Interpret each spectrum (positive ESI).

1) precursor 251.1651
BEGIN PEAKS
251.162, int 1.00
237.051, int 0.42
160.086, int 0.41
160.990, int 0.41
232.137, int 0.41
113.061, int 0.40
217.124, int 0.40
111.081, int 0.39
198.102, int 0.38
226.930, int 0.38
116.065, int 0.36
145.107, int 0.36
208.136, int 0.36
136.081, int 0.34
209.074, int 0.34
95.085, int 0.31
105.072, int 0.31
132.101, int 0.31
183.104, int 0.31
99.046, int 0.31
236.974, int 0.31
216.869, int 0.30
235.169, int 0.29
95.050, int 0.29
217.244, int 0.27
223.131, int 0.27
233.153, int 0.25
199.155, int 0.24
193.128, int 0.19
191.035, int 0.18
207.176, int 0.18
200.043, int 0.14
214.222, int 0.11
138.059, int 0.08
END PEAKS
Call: Losses from the precursor: H2O to 233.153, CO2 to 207.176. Low-mass fragments fit 99.046 C5H7O2+. tR 233 s.

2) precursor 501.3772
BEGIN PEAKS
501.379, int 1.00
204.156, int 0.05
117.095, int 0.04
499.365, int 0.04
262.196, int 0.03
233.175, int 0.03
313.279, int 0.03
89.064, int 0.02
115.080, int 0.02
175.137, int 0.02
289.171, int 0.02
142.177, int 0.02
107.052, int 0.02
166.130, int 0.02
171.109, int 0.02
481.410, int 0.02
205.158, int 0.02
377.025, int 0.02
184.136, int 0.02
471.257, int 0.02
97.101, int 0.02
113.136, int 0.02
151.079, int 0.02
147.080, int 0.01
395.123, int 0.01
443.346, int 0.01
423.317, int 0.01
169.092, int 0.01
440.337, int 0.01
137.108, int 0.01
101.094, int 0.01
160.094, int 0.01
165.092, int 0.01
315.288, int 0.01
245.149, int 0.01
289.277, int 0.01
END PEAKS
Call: Ion formula probably C26H54NaO7+. This ion alone may not settle the call. tR 417 s.

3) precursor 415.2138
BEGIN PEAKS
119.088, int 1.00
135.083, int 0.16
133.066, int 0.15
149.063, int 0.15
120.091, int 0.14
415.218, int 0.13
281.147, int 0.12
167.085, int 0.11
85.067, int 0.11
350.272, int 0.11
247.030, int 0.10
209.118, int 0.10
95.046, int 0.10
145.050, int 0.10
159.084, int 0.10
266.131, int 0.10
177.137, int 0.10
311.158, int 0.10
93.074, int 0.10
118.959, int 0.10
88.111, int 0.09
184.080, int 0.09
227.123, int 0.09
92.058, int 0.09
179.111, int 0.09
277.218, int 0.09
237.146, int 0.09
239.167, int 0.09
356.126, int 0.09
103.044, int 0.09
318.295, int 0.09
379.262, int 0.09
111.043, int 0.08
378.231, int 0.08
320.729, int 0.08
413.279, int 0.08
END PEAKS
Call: Ion formula probably C24H31O6+. Much of the strong signal is not assigned to this ion. tR 316 s.

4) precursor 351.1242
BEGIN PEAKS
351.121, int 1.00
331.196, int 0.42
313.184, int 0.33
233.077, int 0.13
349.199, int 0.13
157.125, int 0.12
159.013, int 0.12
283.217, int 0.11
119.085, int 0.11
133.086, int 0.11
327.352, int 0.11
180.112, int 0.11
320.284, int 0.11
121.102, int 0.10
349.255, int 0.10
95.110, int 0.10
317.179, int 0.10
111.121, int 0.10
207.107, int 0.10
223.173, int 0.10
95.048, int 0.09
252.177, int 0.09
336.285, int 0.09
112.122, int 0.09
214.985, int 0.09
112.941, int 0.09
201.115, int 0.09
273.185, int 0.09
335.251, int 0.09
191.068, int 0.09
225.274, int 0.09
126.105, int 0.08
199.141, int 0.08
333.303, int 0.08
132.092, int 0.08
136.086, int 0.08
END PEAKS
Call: The ion is C19H20NaO5+. This ion alone may not settle the call. tR 346 s.

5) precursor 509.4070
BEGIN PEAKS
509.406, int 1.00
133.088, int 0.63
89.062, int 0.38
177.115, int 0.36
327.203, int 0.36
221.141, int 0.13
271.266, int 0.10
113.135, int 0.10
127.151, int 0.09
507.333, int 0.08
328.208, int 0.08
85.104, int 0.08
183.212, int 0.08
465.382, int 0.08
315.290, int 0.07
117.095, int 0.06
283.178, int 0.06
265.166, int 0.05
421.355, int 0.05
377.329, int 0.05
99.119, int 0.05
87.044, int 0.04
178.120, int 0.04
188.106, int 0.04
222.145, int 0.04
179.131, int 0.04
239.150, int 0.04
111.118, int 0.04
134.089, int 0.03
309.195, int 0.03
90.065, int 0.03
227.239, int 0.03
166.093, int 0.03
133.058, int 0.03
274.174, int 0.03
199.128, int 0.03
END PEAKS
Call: Ion C27H57O8+, likely [M+H]+ of C27H56O8; structure open. tR 397 s.
Peak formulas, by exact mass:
m/z 87.044 C4H7O2+
m/z 99.119 C7H15+
m/z 111.118 C8H15+
m/z 179.131 C8H19O4+
m/z 183.212 C13H27+
m/z 227.239 C15H31O+
m/z 239.150 C10H23O6+
m/z 265.166 C12H25O6+
m/z 271.266 C17H35O2+
m/z 283.178 C12H27O7+
m/z 309.195 C14H29O7+
m/z 315.290 C19H39O3+
m/z 327.203 C14H31O8+
m/z 377.329 C21H45O5+
m/z 421.355 C23H49O6+ (C4H8O2 lost)
m/z 465.382 C25H53O7+ (C2H4O lost)
m/z 509.406 C27H57O8+ precursor
Structure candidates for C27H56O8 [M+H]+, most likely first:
0.27 CCCCCCCCCCCCCOCCOCCOCCOCCOCCOCCOCCO
0.11 CC(C)CCCCCCCCCCOCCOCCOCCOCCOCCOCCOCCO
0.62 not listed

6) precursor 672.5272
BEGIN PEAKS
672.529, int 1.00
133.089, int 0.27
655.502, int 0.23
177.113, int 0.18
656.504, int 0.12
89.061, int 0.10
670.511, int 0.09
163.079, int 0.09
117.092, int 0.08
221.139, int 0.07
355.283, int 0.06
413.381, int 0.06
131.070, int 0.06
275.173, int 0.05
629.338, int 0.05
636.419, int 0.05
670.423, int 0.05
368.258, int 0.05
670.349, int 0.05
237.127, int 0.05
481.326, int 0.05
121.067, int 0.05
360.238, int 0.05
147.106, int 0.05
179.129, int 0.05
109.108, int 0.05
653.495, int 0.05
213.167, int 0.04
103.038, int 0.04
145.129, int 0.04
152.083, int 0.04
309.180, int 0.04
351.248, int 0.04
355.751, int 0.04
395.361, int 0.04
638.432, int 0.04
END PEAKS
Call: Ion formula probably C34H74NO11+. tR 416 s.
Peak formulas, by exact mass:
m/z 89.061 C4H9O2+
m/z 103.038 C4H7O3+
m/z 117.092 C6H13O2+
m/z 121.067 C8H9O+
m/z 131.070 C6H11O3+
m/z 133.089 C6H13O3+
m/z 177.113 C8H17O4+
m/z 179.129 C8H19O4+
m/z 213.167 C16H21+
m/z 221.139 C10H21O5+
m/z 237.127 C17H17O+
m/z 655.502 C34H71O11+ (NH3 lost)
m/z 656.504 C33H70NO11+ (CH4 lost)
m/z 672.529 C34H74NO11+ precursor

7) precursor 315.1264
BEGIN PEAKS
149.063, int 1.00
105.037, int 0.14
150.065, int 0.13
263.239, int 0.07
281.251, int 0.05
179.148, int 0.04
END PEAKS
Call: [M+H]+ of C18H18O5, probably Diethylene glycol dibenzoate, O=C(OCCOCCOC(=O)c1ccccc1)c1ccccc1. This scan alone may not settle the call. tR 375 s.
Peak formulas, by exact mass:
m/z 149.063 C9H9O2+
Structure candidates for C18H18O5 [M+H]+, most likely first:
0.83 Diethylene glycol dibenzoate, O=C(OCCOCCOC(=O)c1ccccc1)c1ccccc1
0.17 not listed

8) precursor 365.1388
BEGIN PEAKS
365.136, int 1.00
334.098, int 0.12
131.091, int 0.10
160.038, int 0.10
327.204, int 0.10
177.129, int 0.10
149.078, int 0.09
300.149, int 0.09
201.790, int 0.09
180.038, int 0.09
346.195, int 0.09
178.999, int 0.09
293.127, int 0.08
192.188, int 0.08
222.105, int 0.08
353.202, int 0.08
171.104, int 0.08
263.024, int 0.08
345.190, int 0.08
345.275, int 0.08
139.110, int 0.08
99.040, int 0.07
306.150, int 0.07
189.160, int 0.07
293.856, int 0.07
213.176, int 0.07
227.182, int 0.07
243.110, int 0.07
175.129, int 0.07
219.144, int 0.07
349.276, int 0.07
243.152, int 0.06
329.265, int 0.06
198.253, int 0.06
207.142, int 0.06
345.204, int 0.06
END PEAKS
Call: The ion is C20H22NaO5+. This ion alone may not settle the call. tR 346 s.

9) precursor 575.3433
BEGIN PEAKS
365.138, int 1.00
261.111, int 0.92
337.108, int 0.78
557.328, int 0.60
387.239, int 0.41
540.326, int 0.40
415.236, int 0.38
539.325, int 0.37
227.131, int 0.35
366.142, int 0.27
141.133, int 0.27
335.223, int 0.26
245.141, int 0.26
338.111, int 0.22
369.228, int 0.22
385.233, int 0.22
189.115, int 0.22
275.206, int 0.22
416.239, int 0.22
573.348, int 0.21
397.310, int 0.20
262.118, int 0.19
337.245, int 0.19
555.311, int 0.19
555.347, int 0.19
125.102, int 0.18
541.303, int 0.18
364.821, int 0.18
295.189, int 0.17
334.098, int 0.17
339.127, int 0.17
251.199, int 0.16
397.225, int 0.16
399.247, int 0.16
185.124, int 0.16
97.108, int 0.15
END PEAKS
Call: Ion formula probably C29H51O11+. This scan alone may not settle the call. tR 316 s.

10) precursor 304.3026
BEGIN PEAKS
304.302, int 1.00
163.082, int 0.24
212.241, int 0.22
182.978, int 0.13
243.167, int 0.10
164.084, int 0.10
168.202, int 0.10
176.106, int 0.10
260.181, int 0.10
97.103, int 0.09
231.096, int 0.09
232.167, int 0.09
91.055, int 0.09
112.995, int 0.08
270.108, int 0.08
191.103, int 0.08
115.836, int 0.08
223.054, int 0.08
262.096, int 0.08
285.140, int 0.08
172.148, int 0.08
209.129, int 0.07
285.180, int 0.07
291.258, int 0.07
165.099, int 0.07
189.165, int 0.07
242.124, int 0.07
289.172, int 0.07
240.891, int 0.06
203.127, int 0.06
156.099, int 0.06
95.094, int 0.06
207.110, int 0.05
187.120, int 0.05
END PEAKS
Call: Ion formula probably C21H38N+. tR 349 s.

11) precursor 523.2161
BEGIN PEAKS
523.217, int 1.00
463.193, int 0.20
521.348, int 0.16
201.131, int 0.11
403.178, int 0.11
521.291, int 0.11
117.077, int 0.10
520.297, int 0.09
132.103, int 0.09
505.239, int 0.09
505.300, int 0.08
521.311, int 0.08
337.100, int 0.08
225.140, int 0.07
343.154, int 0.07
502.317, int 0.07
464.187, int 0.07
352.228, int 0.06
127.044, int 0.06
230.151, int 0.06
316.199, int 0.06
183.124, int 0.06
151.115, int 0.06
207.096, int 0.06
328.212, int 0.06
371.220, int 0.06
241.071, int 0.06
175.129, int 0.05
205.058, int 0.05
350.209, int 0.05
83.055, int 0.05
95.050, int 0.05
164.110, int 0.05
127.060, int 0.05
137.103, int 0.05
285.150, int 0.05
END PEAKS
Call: Losses from the precursor: C2H4O2 to 463.193, C6H12O6 to 343.154. Low-mass fragments fit 151.115 C10H15O+. tR 270 s.

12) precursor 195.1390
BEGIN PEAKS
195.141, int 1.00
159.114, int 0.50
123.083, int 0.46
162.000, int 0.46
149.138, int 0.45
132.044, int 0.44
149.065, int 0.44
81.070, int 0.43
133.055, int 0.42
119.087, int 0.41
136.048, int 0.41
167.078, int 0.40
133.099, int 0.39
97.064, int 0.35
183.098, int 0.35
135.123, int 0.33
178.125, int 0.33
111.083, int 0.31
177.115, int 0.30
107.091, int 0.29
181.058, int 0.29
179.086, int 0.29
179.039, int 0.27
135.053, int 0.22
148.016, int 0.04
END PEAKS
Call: The ion is C12H19O2+. Much of the strong signal is not assigned to this ion. tR 319 s.

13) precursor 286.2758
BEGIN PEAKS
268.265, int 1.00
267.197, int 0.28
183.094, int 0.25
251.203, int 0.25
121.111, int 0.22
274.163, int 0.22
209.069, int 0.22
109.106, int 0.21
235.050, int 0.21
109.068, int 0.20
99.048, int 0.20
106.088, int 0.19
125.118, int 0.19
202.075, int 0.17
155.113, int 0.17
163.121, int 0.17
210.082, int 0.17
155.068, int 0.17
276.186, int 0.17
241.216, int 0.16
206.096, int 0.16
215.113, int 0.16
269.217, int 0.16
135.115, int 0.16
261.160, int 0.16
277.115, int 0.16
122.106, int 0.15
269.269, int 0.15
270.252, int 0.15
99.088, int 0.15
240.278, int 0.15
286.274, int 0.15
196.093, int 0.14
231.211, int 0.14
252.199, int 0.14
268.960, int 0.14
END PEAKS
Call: Ion formula probably C17H36NO2+. Much of the strong signal is not assigned to this ion. tR 316 s.

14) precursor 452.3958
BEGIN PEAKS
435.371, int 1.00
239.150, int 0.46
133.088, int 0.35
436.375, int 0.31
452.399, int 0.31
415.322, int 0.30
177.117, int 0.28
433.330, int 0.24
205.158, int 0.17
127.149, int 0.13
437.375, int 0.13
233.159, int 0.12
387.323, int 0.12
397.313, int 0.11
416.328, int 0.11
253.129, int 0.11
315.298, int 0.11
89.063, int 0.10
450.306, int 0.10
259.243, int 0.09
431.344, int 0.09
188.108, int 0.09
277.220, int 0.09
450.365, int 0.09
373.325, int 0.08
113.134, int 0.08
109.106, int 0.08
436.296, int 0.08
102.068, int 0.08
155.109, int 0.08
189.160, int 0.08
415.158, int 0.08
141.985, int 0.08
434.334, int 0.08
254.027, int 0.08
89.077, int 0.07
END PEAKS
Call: Ion formula probably C24H54NO6+. tR 424 s.

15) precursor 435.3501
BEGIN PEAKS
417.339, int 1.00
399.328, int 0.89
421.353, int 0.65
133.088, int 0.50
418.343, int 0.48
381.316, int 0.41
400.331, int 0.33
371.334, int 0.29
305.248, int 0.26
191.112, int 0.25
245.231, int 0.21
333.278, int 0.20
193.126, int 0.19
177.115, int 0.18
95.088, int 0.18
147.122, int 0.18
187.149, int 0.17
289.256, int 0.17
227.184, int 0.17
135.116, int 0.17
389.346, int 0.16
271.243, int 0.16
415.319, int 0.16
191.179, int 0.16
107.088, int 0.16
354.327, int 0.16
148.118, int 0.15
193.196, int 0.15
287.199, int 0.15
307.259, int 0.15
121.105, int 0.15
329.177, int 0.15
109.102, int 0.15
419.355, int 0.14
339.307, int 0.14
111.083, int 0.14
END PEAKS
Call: Ion C27H47O4+, likely [M+H]+ of C27H46O4; structure open. tR 433 s.
Peak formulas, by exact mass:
m/z 95.088 C7H11+
m/z 107.088 C8H11+
m/z 109.102 C8H13+
m/z 111.083 C7H11O+
m/z 135.116 C10H15+
m/z 187.149 C14H19+
m/z 193.126 C12H17O2+
m/z 193.196 C14H25+
m/z 227.184 C17H23+
m/z 245.231 C18H29+
m/z 271.243 C20H31+
m/z 289.256 C20H33O+
m/z 305.248 C20H33O2+
m/z 339.307 C25H39+ (C2H8O4 lost)
m/z 371.334 C26H43O+ (CH2O2 + H2O lost)
m/z 381.316 C27H41O+ (3 H2O lost)
m/z 389.346 C26H45O2+ (CH2O2 lost)
m/z 399.328 C27H43O2+ (2 H2O lost)
m/z 417.339 C27H45O3+ (H2O lost)
Structure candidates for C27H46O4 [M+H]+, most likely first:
0.15 CC(C)CCCC(C)C1CCC2C(CC(=O)O)C(C3(C)CCC(O)CC3=O)CCC12C
0.08 CC(C)CCCC(C)C1CCC2C3OC(=O)CC4C(O)C(O)CCC4(C)C3CCC12C
0.77 not listed

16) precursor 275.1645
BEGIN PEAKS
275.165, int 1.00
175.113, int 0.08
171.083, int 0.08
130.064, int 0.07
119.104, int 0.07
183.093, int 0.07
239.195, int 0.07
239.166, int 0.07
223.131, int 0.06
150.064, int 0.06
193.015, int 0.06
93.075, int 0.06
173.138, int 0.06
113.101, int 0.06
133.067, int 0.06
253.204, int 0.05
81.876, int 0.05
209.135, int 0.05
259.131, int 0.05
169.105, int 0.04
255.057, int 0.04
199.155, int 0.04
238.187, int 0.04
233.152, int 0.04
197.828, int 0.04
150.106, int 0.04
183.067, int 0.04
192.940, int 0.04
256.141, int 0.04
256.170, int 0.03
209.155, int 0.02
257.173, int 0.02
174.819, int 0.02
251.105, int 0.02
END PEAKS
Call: Losses from the precursor: C2H2O to 233.152. Tentative formulas, best first: C17H23O3+ (score 0.20, explains 32%). tR 291 s.

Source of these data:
Sample origin: Homo sapiens
Mass spectrometer: maXis
Preparation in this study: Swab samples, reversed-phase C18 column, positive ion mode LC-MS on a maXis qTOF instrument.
Material: skin swab, foot
Method: C18 column, positive mode, maXis
Title: Surferbiome Morocco
Tags: surferbiome, americangut
